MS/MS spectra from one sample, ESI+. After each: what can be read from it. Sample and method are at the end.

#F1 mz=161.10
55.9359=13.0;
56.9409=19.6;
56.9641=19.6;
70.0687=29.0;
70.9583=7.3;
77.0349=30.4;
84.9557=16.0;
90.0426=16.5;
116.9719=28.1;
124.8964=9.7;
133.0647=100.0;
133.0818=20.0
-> Reads as inorganic or metal-containing ion. This scan alone may not settle the call. (p = 0.78). It comes off at 118 s.

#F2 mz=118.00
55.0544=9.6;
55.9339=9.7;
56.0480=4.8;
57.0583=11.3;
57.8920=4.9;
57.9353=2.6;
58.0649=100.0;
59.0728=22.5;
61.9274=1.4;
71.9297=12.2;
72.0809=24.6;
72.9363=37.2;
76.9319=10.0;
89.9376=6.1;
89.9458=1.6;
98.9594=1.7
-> Reads as inorganic or metal-containing ion. This scan alone may not settle the call. (p = 0.78). It comes off at 118 s.

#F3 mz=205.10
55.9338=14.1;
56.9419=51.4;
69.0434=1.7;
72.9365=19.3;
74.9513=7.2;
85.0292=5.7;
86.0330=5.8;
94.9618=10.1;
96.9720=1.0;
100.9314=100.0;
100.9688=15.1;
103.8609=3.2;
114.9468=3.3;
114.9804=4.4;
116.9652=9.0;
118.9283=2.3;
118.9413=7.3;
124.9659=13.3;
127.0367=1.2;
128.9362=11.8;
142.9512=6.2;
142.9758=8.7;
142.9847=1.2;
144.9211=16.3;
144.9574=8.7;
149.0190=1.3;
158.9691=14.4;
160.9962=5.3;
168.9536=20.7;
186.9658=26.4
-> Reads as inorganic or metal-containing ion. (p = 0.80). It comes off at 118 s.

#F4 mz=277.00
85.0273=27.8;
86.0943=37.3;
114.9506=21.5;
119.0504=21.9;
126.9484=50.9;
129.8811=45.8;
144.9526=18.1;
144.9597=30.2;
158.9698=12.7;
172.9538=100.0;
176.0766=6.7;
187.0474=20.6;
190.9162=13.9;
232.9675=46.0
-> Reads as inorganic or metal-containing ion. This scan alone may not settle the call. (p = 0.78). It comes off at 118 s.

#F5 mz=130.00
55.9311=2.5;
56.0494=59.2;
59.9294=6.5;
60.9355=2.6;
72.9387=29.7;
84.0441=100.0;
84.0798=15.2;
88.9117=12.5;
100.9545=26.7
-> Reads as inorganic or metal-containing ion. This scan alone may not settle the call. (p = 0.78). It comes off at 118 s.

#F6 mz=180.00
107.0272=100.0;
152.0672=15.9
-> Reads as inorganic or metal-containing ion. This scan alone may not settle the call. (p = 0.78). It comes off at 119 s.

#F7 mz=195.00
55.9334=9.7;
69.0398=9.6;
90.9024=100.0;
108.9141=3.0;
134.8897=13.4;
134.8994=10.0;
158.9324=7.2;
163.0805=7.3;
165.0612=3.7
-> Reads as inorganic or metal-containing ion. (p = 0.80). It comes off at 119 s.

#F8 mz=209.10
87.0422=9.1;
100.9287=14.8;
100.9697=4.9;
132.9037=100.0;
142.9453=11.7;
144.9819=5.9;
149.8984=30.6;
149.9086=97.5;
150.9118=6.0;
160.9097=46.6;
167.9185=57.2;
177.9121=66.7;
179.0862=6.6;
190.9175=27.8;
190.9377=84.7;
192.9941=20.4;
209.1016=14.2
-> Reads as inorganic or metal-containing ion. (p = 0.80). It comes off at 119 s.

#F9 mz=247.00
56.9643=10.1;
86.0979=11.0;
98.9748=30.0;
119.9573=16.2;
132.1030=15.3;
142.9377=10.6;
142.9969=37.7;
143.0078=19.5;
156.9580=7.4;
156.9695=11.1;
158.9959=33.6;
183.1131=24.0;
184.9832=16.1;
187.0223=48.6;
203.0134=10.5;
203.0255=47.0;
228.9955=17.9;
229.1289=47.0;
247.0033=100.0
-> Reads as inorganic or metal-containing ion. This scan alone may not settle the call. (p = 0.78). It comes off at 119 s.

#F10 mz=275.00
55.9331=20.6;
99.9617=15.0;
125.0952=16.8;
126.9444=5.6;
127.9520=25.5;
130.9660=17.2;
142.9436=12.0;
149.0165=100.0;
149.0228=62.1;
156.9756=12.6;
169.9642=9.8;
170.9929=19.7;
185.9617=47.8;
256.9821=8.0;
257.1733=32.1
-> Reads as inorganic or metal-containing ion. This scan alone may not settle the call. (p = 0.78). It comes off at 119 s.

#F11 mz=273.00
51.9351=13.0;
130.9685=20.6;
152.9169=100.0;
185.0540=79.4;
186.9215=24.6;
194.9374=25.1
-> Reads as inorganic or metal-containing ion. This scan alone may not settle the call. (p = 0.78). It comes off at 119 s.

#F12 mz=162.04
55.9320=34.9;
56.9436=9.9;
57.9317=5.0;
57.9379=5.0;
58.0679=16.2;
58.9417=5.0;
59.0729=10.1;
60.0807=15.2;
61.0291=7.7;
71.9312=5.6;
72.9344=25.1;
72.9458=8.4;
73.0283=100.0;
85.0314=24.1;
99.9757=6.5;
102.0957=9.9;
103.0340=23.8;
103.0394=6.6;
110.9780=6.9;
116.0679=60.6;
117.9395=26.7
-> Fragments with one fitting formula: 103.0394 C4H7O3+, 73.0283 C3H5O2+. No formula scored well. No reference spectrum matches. It comes off at 119 s.

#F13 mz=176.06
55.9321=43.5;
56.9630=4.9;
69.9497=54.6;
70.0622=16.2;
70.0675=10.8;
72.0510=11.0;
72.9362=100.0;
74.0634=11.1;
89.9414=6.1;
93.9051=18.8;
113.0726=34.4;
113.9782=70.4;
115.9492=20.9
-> Reads as inorganic or metal-containing ion. (p = 0.80). It comes off at 119 s.

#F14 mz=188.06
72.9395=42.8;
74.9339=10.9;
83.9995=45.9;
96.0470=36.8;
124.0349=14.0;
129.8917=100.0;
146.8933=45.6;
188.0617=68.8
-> Reads as inorganic or metal-containing ion. (p = 0.80). It comes off at 120 s.

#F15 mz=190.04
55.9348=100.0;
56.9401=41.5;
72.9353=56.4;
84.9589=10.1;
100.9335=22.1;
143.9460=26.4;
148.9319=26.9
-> Reads as inorganic or metal-containing ion. This scan alone may not settle the call. (p = 0.78). It comes off at 120 s.

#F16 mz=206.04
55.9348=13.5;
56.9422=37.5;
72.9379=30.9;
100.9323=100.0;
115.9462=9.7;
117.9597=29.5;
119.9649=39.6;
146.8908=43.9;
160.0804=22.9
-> Reads as inorganic or metal-containing ion. This scan alone may not settle the call. (p = 0.78). It comes off at 120 s.

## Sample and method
Organism or sample type: Mus musculus
Mass spectrometer: ABI Sciex 5600 TripleTOF
Preparation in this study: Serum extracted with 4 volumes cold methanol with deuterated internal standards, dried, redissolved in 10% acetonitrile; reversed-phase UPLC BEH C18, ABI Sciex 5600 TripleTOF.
Sample: genotype: wild type; material: serum; treatment: none (chow diet); chromatography: Reversed phase; ACQUITY UPLC BEH C18 (100 x 2.1mm,1.7um)
Data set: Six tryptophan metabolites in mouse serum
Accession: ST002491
